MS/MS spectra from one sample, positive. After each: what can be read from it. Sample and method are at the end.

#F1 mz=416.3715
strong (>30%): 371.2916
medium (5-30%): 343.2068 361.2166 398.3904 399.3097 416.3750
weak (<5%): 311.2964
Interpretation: Best ion formula, uncertain: C24H50NO4+. This scan alone may not settle the call. Much of the strong signal is not assigned to this ion. tR 2074 s.

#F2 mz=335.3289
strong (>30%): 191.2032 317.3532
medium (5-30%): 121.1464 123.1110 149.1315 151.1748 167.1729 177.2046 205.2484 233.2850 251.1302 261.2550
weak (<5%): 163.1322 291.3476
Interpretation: The ion is C23H43O+. This scan alone may not settle the call. Much of the strong signal is not assigned to this ion. tR 2136 s.

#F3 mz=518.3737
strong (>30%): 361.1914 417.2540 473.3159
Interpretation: Candidate ion formulas, none certain: C31H53NO3P+, score 0.09. Mass differences fit C2H7N to 473.3159. tR 2175 s.

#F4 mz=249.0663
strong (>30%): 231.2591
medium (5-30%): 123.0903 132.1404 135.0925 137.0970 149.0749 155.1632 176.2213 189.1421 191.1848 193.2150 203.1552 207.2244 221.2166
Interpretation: The ion is C13H14O3P+. This scan alone may not settle the call. tR 2161 s.

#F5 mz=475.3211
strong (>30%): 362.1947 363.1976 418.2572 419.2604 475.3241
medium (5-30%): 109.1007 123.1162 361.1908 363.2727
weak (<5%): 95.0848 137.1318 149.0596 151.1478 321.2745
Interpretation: Mass differences fit C4H8 to 419.2604. Fragments with one fitting formula: 123.1162 C9H15+, 109.1007 C8H13+. tR 2162 s.

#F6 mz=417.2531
strong (>30%): 361.1911 [C21H30O3P+ (C4H8 lost)]
medium (5-30%): 305.1288 [C17H22O3P+ (C8H16 lost)] 417.2538 [C25H38O3P+ precursor]
Interpretation: C25H38O3P+; most likely C25H37O3P as [M+H]+. No structure assigned. Class: Benzene and substituted derivatives. This scan alone may not settle the call. (p = 0.84). tR 2129 s.
Structure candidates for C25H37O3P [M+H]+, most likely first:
  CC(C)(C)c1ccc(OP(C)(=O)Oc2ccc(C(C)(C)C)cc2C(C)(C)C)cc1 (in silico) (0.06)
  Cc1ccc(OP(O)Oc2ccc(C(C)(C)C)cc2C(C)(C)C)c(C(C)(C)C)c1 (0.04)
  Cc1cc(C(C)(C)C)ccc1OP(O)Oc1ccc(C(C)(C)C)cc1C(C)(C)C (0.03)
  none of these (0.87)

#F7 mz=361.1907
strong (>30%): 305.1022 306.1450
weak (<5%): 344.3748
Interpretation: Best ion formula, uncertain: C21H30O3P+. This scan alone may not settle the call. Much of the strong signal is not assigned to this ion. tR 2162 s.

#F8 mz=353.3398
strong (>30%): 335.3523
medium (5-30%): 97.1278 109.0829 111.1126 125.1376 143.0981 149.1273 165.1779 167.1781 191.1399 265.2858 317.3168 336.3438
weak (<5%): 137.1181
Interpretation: The ion is C23H45O2+. This scan alone may not settle the call. Much of the strong signal is not assigned to this ion. tR 2133 s.

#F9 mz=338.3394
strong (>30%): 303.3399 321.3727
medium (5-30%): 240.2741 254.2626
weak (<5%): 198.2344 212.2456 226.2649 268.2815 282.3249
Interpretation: The ion is C22H44NO+. This scan alone may not settle the call. Much of the strong signal is not assigned to this ion. tR 2125 s.

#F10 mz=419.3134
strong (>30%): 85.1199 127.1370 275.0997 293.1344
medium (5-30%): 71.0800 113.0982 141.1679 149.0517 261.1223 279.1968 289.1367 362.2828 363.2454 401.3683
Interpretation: Best ion formula, uncertain: C26H43O4+. This scan alone may not settle the call. Much of the strong signal is not assigned to this ion. tR 2166 s.

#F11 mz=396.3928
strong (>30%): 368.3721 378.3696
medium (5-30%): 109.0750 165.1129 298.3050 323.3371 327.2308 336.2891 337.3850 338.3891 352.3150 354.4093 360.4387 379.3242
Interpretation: Fragments with one fitting formula: 165.1129 C8H13N4+, 109.0750 C6H9N2+. tR 2146 s.

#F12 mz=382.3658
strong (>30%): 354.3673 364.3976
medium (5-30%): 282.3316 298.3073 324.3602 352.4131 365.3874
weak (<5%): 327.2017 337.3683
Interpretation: The ion is C24H48NO2+. This scan alone may not settle the call. tR 2112 s.

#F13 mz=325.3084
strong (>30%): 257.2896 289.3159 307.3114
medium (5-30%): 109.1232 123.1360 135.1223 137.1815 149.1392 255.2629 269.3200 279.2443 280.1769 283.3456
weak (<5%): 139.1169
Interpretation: The ion is C21H41O2+. This scan alone may not settle the call. tR 2105 s.

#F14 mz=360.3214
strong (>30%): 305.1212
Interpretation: The ion is C22H43NNaO+. Another ion of the same compound would help confirm this. Much of the strong signal is not assigned to this ion. tR 2139 s.

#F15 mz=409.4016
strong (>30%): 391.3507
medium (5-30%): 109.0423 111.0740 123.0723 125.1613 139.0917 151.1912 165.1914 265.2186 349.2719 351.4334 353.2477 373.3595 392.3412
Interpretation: The ion is C27H53O2+. This scan alone may not settle the call. Much of the strong signal is not assigned to this ion. tR 2066 s.

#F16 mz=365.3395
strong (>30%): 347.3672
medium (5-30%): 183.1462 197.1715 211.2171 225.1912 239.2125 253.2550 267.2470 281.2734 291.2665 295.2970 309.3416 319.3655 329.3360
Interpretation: The ion is C24H45O2+. This scan alone may not settle the call. Much of the strong signal is not assigned to this ion. tR 2077 s.

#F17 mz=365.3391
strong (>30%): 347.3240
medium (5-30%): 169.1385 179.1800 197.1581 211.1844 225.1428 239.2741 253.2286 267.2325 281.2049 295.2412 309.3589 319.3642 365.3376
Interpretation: The ion is C24H45O2+. This scan alone may not settle the call. tR 2138 s.

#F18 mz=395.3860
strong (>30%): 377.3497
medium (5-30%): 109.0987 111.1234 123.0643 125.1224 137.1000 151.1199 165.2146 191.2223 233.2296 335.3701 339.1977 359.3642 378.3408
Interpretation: The ion is C26H51O2+. This scan alone may not settle the call. Much of the strong signal is not assigned to this ion. tR 2080 s.

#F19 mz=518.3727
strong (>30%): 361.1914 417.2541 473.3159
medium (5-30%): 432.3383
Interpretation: Candidate ion formulas, none certain: C31H53NO3P+, score 0.26. Mass differences fit C2H7N to 473.3159. tR 2099 s.

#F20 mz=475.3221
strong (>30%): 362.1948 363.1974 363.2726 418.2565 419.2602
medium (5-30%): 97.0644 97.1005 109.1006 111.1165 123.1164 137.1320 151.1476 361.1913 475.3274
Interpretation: Mass differences fit C4H8 to 419.2602. Fragments with one fitting formula: 151.1476 C11H19+, 137.1320 C10H17+, 123.1164 C9H15+, 111.1165 C8H15+, 109.1006 C8H13+, 97.1005 C7H13+, 97.0644 C6H9O+. tR 2097 s.

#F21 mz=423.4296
strong (>30%): 99.0911 [C5H11N2+] 140.1429 [C9H18N+] 423.4293 [C27H55N2O+ precursor]
medium (5-30%): 98.0958 [C6H12N+] 123.1164 [C9H15+] 140.1068 [C8H14NO+] 155.1538 [C9H19N2+] 350.3405 [C23H44NO+ (C4H11N lost)] 367.2745
weak (<5%): 109.1007 [C8H13+] 137.1320 [C10H17+] 169.1329 [C9H17N2O+] 183.1488 [C10H19N2O+] 284.2939 [C18H38NO+ (C9H17N lost)]
Interpretation: Tentatively N-(2,2,6,6-tetramethylpiperidin-4-yl)octadecanamide, CCCCCCCCCCCCCCCCCC(=O)NC1CC(C)(C)NC(C)(C)C1 or a related isomer (C27H54N2O, [M+H]+). (p = 0.65). tR 2180 s.
Structure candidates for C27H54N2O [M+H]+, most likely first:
  N-(2,2,6,6-tetramethylpiperidin-4-yl)octadecanamide, CCCCCCCCCCCCCCCCCC(=O)NC1CC(C)(C)NC(C)(C)C1 (0.65)
  none of these (0.35)

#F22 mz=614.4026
strong (>30%): 91.0535 [C7H7+] 475.3967 598.4951
medium (5-30%): 105.0328 [C7H5O+] 111.0435 [C6H7O2+] 129.0539 [C6H9O3+] 138.1276 140.1060 140.1429 363.2727 [C19H39O6+] 460.4113 501.4071 502.4087 557.4569
Interpretation: Best ion formula, uncertain: C36H56NO7+. (p = 0.68). tR 2119 s.

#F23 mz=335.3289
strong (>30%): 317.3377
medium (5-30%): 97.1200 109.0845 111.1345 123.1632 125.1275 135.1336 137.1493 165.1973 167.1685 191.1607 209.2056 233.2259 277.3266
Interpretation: The ion is C23H43O+. This scan alone may not settle the call. Much of the strong signal is not assigned to this ion. tR 2065 s.

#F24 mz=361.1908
strong (>30%): 305.1289 [C17H22O3P+ (C4H8 lost)] 361.1914 [C21H30O3P+ precursor]
medium (5-30%): 249.0667 [C13H14O3P+ (C8H16 lost)]
Interpretation: Best ion formula, uncertain: C21H30O3P+. Class: Benzene and substituted derivatives. (p = 0.63). tR 2093 s.
Structure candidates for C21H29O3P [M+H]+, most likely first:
  CC(C)(C)c1ccc(OP(C)(=O)Oc2ccc(C(C)(C)C)cc2)cc1 (0.13)
  CC(C)(C)c1ccccc1OP(C)(=O)Oc1ccccc1C(C)(C)C (in silico) (0.03)
  none of these (0.84)

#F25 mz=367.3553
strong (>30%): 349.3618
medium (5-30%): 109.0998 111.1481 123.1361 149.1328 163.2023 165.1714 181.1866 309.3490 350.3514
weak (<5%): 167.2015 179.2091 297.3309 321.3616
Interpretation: Best ion formula, uncertain: C24H47O2+. Much of the strong signal is not assigned to this ion. tR 2119 s.

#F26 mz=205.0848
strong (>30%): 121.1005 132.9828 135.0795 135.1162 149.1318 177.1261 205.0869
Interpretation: The ion is C12H13O3+. This scan alone may not settle the call. tR 2153 s.

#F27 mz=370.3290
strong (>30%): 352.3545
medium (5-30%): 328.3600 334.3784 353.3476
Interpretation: Best ion formula, uncertain: C22H44NO3+. Much of the strong signal is not assigned to this ion. tR 2057 s.

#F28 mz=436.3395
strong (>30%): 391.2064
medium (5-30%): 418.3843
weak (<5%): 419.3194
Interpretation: Best ion formula, uncertain: C26H46NO4+. This scan alone may not settle the call. Much of the strong signal is not assigned to this ion. tR 2075 s.

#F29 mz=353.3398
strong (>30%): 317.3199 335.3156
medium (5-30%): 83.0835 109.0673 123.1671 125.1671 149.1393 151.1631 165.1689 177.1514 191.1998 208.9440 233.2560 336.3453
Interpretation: The ion is C23H45O2+. This scan alone may not settle the call. Much of the strong signal is not assigned to this ion. tR 2058 s.

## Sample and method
Organism or sample type: Homo sapiens
MS platform: LTQ Orbitrap Velos
Study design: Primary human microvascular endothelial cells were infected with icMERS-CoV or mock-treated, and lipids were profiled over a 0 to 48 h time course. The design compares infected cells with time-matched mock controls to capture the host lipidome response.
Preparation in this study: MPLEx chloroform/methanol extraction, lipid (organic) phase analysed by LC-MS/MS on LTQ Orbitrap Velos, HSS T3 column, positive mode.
Time: 36 h
Method: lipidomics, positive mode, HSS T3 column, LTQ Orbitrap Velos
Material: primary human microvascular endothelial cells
Treatment: icMERS-CoV infection
Extract: MPLEx chloroform phase (lipids)
Data set: Primary human microvascular endothelial cells lipidome response to an icMERS (GNPS)
Repository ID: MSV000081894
